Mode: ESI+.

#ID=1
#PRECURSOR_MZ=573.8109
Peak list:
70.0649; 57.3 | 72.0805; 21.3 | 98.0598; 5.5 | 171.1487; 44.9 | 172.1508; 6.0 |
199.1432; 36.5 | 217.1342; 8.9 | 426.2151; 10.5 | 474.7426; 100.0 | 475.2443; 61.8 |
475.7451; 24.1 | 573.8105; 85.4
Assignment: Fragments with one fitting formula: 171.1487 C9H19N2O+, 98.0598 C5H8NO+, 72.0805 C4H10N+, 70.0649 C4H8N+. Often a marker: 70.0649 (proline immonium); isomers are possible. Retention 402 s.

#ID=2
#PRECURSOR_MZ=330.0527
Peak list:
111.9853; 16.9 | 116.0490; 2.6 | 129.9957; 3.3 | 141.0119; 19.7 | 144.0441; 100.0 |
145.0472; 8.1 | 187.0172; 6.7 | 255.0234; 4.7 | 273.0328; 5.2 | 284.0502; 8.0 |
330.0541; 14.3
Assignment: Likely Indolokine A3, O=C(O)CNC(=O)c1csc(C(=O)c2c[nH]c3ccccc23)n1 (C15H11N3O4S, [M+H]+). Estimated probability 0.79. Retention 440 s.
Fragment ions: 111.9853 C4H2NOS+; 141.0119 C5H5N2OS+; 144.0441 C9H6NO+ (*C(=O)c1c[nH]c2ccccc12); 273.0328 C13H9N2O3S+ loss of C2H3NO; 330.0541 precursor
Candidates for C15H11N3O4S [M+H]+, with the chance of each: Indolokine A3, O=C(O)CNC(=O)c1csc(C(=O)c2c[nH]c3ccccc23)n1: 0.79; something else: 0.21

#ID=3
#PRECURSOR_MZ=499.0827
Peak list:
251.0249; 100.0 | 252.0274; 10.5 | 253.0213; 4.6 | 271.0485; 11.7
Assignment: Best ion formula, uncertain: C22H20NaO12+. Retention 478 s.

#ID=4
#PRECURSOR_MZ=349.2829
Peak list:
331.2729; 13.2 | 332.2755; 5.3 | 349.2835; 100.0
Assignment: Composition C21H37N2O2+; not identified further. Estimated probability 0.99. Retention 542 s.
Fragment ions: 331.2729 C21H35N2O+ loss of H2O; 349.2835 precursor

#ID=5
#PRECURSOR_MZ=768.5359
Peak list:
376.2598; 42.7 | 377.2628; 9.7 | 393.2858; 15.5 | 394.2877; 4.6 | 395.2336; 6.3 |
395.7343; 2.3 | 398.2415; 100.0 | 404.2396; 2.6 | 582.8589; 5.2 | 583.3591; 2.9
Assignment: [2M+NH4]+ of C21H33N3O3; best candidate, uncertain: CC(C)(C)C(=O)Nc1cc(NC(=O)C(C)(C)C)cc(NC(=O)C(C)(C)C)c1. This ion alone may not settle the call. Estimated probability 0.60. Retention 576 s.
Fragment ions: 393.2858 C21H37N4O3+; 398.2415 C23H32N3O3+

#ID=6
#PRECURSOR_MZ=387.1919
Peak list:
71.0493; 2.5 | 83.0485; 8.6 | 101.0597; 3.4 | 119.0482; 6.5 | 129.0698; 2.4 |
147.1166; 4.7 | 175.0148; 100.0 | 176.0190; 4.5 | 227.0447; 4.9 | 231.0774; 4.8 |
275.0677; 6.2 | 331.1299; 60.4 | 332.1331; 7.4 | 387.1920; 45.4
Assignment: Neutral losses: C4H8 to 331.1299. Tentative formulas, best first: C19H32O6P+ (score 0.53, explains 83%); C24H28NaO3+ (score 0.09, explains 83%). Top candidate: [M+H]+ of C19H31O6P. Assuming C19H32O6P+: fragments: 331.1299 C15H24O6P+, 275.0677 C11H16O6P+, 231.0774 C10H16O4P+, 175.0148 C6H8O4P+, 147.1166 C11H15+, 119.0482 C8H7O+, 83.0485 C5H7O+. Retention 599 s.

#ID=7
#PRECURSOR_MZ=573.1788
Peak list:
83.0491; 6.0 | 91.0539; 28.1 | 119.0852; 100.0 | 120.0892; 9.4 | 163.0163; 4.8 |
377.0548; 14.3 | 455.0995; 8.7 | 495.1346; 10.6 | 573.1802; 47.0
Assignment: Fragments with one fitting formula: 119.0852 C9H11+, 91.0539 C7H7+, 83.0491 C5H7O+. Often a marker: 91.0539 (benzyl or tropylium); isomers are possible. Retention 617 s.

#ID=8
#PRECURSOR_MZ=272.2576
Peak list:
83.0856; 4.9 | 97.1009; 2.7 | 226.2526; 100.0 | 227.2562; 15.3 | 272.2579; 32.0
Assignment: Tentatively 2-aminohexadecanoic acid, CCCCCCCCCCCCCCC(N)C(=O)O or a related isomer (C16H33NO2, [M+H]+). Estimated probability 0.53. Retention 636 s.
Fragment ions: 83.0856 C6H11+; 226.2526 C15H32N+ loss of CH2O2; 272.2579 precursor
Candidates for C16H33NO2 [M+H]+, with the chance of each: 2-aminohexadecanoic acid, CCCCCCCCCCCCCCC(N)C(=O)O: 0.53; something else: 0.47

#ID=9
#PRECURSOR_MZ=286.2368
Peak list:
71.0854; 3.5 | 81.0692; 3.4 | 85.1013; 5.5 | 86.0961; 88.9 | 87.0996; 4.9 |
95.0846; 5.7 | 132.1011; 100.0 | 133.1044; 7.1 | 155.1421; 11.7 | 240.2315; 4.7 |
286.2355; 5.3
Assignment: Tentatively 2-(decanoylamino)hexanoic acid, CCCCCCCCCC(=O)NC(CCCC)C(=O)O or a related isomer (C16H31NO3, [M+H]+). Class: Carboxylic acids and derivatives. Estimated probability 0.51. Retention 674 s.
Fragment ions: 85.1013 C6H13+; 86.0961 C5H12N+; 95.0846 C7H11+; 132.1011 C6H14NO2+; 155.1421 C10H19O+; 240.2315 C15H30NO+ loss of CH2O2; 286.2355 precursor
Candidates for C16H31NO3 [M+H]+, with the chance of each: Leu-C10:0, CCCCCCCCCC(=O)NC(CC(C)C)C(=O)O: 0.30; 2-(decanoylamino)hexanoic acid, CCCCCCCCCC(=O)NC(CCCC)C(=O)O: 0.04; 2-(decanoylamino)-3-methylpentanoic acid, CCCCCCCCCC(=O)NC(C(=O)O)C(C)CC (in silico): 0.03; something else: 0.63

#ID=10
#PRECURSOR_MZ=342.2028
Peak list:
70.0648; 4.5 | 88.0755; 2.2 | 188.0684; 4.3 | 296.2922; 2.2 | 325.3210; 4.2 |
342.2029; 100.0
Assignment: [M+Na]+ of C19H29NO3; best candidate, uncertain: Phe-C10:0, CCCCCCCCCC(=O)NC(Cc1ccccc1)C(=O)O. Estimated probability 0.55. Retention 681 s.
Fragment ions: 70.0648 C4H8N+; 88.0755 C4H10NO+; 188.0684 C9H11NNaO2+; 342.2029 precursor
Candidates for C19H29NO3 [M+Na]+, with the chance of each: Phe-C10:0, CCCCCCCCCC(=O)NC(Cc1ccccc1)C(=O)O: 0.55; something else: 0.45

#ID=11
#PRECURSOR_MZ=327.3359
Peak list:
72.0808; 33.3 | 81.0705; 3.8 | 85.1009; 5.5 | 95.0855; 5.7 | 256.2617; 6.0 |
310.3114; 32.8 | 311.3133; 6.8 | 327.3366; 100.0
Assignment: Likely palmitoylputrescine, CCCCCCCCCCCCCCCC(=O)NCCCCN or a close isomer (C20H42N2O, [M+H]+). Estimated probability 0.74. Retention 702 s.
Fragment ions: 72.0808 C4H10N+; 81.0705 C6H9+; 85.1009 C6H13+; 95.0855 C7H11+; 256.2617 C16H34NO+ loss of C4H9N; 327.3366 precursor
Candidates for C20H42N2O [M+H]+, with the chance of each: palmitoylputrescine, CCCCCCCCCCCCCCCC(=O)NCCCCN: 0.74; something else: 0.26

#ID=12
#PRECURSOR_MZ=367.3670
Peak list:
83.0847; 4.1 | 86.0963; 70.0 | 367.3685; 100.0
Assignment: Composition C23H47N2O+; not identified further. Estimated probability 0.91. Retention 735 s.
Fragment ions: 83.0847 C6H11+; 86.0963 C5H12N+; 367.3685 precursor

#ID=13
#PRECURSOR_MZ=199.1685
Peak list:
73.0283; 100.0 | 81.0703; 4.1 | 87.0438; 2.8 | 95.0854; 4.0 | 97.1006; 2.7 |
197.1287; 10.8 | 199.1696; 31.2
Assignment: Likely the lipid FA 12:1 (C12H22O2, [M+H]+). Estimated probability 0.84. Retention 736 s.
Fragment ions: 73.0283 C3H5O2+; 81.0703 C6H9+; 199.1696 precursor

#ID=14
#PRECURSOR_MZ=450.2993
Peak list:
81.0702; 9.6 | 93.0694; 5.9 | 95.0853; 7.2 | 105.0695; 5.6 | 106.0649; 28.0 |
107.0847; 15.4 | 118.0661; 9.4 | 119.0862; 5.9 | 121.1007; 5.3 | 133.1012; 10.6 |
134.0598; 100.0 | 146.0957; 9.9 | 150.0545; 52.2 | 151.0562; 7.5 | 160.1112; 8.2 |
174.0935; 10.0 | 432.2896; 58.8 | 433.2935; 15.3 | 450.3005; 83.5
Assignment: Best ion formula, uncertain: C29H40NO3+. Estimated probability 0.70. Retention 790 s.
Fragment ions: 81.0702 C6H9+; 93.0694 C7H9+; 95.0853 C7H11+; 105.0695 C8H9+; 106.0649 C7H8N+; 107.0847 C8H11+; 121.1007 C9H13+; 133.1012 C10H13+; 134.0598 C8H8NO+; 146.0957 C10H12N+; 150.0545 C8H8NO2+; 160.1112 C11H14N+; 432.2896 C29H38NO2+ loss of H2O; 450.3005 precursor

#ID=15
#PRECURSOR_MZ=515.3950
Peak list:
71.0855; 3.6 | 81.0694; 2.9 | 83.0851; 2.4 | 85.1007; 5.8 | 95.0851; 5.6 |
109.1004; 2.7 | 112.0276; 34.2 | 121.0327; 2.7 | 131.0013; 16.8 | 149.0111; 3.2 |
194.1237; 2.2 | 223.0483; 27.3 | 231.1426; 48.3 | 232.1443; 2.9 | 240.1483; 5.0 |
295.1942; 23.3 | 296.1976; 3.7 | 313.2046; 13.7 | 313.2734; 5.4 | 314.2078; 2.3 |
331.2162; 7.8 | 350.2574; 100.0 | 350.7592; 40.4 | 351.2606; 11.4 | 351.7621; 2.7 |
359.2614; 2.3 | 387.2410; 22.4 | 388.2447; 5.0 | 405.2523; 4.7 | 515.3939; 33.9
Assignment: Fragments with one fitting formula: 95.0851 C7H11+, 85.1007 C6H13+. Retention 882 s.

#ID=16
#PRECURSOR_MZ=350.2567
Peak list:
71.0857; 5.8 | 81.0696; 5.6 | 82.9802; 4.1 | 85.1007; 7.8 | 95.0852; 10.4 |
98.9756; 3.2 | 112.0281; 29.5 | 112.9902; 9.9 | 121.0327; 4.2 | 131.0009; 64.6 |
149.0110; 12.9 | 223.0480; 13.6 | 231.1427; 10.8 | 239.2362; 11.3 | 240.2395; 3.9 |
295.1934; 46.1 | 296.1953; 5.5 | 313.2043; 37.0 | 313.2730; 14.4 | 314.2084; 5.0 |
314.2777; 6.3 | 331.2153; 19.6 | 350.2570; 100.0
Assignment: Fragments with one fitting formula: 95.0852 C7H11+, 85.1007 C6H13+, 81.0696 C6H9+, 71.0857 C5H11+. Retention 883 s.

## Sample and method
Organism or sample type: Burkholderia
MS platform: impact
Time: 48 h
Strain: Burkholderia multivorans CF-2
Extract: ethyl acetate
Medium: LB
Project: Burkholderia trimethoprim LB
